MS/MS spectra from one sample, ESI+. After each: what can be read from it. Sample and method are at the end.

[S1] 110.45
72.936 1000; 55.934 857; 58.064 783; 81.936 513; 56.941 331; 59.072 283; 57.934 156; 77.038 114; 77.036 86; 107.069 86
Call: Formula: undetermined. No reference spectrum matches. Observed at 591 s.

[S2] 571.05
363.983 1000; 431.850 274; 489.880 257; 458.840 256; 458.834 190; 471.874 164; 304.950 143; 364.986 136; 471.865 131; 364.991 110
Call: Reads as inorganic or metal-containing ion. Observed at 597 s.

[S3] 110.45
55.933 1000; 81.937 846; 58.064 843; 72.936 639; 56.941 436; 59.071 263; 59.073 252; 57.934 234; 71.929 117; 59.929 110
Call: Formula: undetermined. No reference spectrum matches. Observed at 594 s.

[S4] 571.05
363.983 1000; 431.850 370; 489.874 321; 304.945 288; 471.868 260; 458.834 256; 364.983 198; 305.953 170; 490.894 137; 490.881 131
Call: Reads as inorganic or metal-containing ion. Observed at 594 s.

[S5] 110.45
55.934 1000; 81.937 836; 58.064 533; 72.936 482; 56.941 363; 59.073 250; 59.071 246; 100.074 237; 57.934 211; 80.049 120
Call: Formula: undetermined. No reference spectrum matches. Observed at 596 s.

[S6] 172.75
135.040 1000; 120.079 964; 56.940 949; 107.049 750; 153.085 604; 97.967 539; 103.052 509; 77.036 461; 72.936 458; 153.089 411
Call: Formula: undetermined. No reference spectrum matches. Observed at 593 s.

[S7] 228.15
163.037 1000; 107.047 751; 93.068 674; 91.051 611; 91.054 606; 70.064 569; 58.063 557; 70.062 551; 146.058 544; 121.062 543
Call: Small ions: 91.054 C7H7+. Often a marker: 91.054 (benzyl or tropylium); isomers are possible. Formula: undetermined. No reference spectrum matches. Observed at 596 s.

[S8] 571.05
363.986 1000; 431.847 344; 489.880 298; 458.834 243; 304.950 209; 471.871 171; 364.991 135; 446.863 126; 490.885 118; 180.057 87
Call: Reads as inorganic or metal-containing ion. Observed at 596 s.

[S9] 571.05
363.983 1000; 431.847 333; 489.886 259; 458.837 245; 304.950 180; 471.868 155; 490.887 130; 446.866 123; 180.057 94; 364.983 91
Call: Reads as inorganic or metal-containing ion. Observed at 595 s.

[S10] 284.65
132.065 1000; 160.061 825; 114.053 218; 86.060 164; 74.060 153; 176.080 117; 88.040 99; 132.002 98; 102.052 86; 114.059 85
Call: Small ions: 74.060 C3H8NO+. Formula: undetermined. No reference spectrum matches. Observed at 597 s.

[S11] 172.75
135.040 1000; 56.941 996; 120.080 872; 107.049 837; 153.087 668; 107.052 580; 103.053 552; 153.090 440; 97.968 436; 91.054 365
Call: Formula: undetermined. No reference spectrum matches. Observed at 593 s.

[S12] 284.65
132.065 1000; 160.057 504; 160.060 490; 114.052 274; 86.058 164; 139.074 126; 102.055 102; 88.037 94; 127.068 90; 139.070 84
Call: Formula: undetermined. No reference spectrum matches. Observed at 591 s.

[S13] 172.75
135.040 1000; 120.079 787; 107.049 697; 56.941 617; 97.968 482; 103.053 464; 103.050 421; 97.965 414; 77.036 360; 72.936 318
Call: Formula: undetermined. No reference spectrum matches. Observed at 594 s.

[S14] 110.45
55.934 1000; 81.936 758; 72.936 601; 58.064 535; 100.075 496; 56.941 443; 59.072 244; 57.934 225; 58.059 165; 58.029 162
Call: Formula: undetermined. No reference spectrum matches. Observed at 597 s.

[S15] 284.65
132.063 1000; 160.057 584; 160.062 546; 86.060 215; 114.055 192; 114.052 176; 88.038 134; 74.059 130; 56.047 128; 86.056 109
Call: Formula: undetermined. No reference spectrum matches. Observed at 592 s.

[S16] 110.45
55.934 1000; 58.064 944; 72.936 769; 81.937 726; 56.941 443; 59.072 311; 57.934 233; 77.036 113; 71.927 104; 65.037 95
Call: Formula: undetermined. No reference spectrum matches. Observed at 590 s.

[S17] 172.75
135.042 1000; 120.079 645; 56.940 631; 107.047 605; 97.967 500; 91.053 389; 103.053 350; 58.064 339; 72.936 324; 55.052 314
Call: Formula: undetermined. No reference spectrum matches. Observed at 595 s.

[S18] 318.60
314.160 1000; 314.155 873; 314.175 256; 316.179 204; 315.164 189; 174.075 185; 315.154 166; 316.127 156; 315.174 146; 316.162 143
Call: Formula: undetermined. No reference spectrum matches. Observed at 597 s.

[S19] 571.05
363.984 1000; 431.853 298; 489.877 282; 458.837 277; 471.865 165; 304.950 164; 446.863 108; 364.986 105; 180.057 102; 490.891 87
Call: Reads as inorganic or metal-containing ion. Observed at 596 s.

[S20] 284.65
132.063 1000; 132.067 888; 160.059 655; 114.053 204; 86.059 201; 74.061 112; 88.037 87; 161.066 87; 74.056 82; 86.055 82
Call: Formula: undetermined. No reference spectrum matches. Observed at 591 s.

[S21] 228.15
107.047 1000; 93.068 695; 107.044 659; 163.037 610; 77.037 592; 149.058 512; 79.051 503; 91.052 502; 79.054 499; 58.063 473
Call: Small ions: 79.054 C6H7+. Formula: undetermined. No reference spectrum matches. Observed at 591 s.

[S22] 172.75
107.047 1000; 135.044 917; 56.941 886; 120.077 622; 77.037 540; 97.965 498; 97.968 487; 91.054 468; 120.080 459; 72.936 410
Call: Formula: undetermined. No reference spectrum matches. Observed at 597 s.

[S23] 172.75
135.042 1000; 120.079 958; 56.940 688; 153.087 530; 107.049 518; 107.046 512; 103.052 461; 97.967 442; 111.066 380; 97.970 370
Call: Formula: undetermined. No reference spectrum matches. Observed at 592 s.

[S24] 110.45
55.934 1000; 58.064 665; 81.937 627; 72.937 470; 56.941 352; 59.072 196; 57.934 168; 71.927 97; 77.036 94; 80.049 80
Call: Formula: undetermined. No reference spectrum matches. Observed at 592 s.

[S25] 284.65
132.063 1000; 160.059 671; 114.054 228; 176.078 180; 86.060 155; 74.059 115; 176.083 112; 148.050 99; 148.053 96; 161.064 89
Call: Formula: undetermined. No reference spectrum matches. Observed at 596 s.

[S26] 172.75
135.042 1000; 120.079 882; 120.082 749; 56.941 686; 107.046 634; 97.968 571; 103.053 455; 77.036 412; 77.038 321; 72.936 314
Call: Formula: undetermined. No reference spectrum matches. Observed at 591 s.

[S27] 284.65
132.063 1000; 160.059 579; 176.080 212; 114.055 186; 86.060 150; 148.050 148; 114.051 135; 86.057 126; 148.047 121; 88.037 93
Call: Formula: undetermined. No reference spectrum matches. Observed at 595 s.

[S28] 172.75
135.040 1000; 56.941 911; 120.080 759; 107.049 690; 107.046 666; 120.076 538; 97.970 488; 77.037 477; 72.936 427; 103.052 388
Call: Formula: undetermined. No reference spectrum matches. Observed at 596 s.

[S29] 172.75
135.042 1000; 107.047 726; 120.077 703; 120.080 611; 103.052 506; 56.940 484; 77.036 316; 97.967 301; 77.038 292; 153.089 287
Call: Formula: undetermined. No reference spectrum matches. Observed at 591 s.

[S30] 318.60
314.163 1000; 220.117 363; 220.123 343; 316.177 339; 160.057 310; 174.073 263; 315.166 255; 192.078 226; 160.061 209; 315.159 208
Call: Formula: undetermined. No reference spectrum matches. Observed at 598 s.

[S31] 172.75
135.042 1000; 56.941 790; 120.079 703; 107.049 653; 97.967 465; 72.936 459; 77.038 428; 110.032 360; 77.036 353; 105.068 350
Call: Formula: undetermined. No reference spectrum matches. Observed at 597 s.

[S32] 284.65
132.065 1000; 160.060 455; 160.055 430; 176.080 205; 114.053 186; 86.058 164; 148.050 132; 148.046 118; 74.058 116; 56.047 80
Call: Formula: undetermined. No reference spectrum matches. Observed at 593 s.

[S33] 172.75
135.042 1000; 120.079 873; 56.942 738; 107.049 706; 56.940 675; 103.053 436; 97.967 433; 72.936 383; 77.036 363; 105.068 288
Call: Formula: undetermined. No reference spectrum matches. Observed at 595 s.

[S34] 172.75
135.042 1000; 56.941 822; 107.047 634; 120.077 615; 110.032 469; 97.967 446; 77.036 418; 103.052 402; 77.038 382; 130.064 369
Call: Formula: undetermined. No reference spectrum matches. Observed at 598 s.

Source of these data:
Source given for the study: Water
Preparation in this study: Passive sampler HLB disks freeze-dried, spiked with isotope-labelled standards, extracted with acetone, exchanged to methanol; reversed-phase LC-HRMS, pre-defined or in-house method.
Study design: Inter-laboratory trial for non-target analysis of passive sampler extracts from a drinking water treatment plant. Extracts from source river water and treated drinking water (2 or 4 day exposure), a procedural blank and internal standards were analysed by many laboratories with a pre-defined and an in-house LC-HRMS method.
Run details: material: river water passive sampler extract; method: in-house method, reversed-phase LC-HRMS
Tags: Network
